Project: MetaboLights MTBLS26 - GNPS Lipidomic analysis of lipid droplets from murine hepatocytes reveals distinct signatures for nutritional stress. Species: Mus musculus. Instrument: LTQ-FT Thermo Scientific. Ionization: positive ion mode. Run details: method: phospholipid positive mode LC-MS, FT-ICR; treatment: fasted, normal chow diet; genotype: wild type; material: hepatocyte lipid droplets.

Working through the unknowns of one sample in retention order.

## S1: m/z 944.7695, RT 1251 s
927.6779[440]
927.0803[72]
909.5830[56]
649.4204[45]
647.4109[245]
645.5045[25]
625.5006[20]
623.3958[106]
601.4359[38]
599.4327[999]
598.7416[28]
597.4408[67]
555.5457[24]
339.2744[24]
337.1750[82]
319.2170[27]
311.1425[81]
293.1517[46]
C61H102NO6+; most likely C61H98O6 as [M+NH4]+. No structure assigned. A better scan would help confirm this. (p = 0.83).
Peak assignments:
- 599.4327 C37H59O6+
- 311.1425 C23H19O+
- 293.1517 C20H21O2+

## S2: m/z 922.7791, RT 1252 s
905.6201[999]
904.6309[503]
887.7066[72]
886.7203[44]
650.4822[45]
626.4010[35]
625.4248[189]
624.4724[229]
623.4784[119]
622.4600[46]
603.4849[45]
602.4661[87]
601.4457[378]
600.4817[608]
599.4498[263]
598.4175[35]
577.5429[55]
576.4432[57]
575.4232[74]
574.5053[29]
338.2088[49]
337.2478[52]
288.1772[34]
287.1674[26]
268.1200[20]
Best ion formula, uncertain: C59H102NO6+. What was isolated is the M+2 isotope of that ion.

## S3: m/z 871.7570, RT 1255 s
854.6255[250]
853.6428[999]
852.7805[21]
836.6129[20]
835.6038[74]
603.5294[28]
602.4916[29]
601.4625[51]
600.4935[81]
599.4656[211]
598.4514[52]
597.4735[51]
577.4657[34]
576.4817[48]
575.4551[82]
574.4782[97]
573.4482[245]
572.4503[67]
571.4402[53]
Best ion formula, uncertain: C55H100NO6+. What was isolated is the M+1 isotope of that ion.

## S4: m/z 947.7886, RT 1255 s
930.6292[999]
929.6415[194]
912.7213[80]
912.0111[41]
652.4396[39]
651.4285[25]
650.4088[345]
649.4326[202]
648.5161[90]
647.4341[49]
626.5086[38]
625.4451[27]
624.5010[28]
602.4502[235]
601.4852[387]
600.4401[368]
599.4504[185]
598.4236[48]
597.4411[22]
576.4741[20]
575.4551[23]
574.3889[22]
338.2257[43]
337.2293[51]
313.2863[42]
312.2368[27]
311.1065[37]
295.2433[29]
Best ion formula, uncertain: C61H104NO6+. What was isolated is the M+1 isotope of that ion.

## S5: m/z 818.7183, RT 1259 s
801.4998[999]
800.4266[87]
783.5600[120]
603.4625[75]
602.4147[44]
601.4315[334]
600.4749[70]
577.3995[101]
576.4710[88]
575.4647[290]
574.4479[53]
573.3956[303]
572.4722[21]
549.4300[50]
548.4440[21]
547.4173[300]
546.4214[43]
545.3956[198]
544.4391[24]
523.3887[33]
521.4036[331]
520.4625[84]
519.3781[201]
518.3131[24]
Best ion formula, uncertain: C51H96NO6+. A better scan would help confirm this. Much of the strong signal is not assigned to this ion.

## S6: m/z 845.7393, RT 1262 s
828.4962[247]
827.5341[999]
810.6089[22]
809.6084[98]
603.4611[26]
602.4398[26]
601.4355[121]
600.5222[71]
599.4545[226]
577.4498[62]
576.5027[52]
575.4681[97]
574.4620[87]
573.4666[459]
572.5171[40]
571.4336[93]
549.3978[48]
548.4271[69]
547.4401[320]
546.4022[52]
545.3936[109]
Best ion formula, uncertain: C53H98NO6+. What was isolated is the M+1 isotope of that ion.

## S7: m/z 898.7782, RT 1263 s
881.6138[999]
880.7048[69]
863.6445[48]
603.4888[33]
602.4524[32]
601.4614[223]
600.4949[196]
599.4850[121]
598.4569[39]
Best ion formula, uncertain: C57H104NO6+. A better scan would help confirm this. Much of the strong signal is not assigned to this ion.

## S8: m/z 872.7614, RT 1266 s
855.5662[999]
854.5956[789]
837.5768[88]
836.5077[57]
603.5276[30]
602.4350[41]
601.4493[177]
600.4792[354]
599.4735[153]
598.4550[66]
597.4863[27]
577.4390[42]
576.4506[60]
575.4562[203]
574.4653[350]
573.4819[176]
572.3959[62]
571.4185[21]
Best ion formula, uncertain: C55H102NO6+. A better scan would help confirm this. Much of the strong signal is not assigned to this ion.
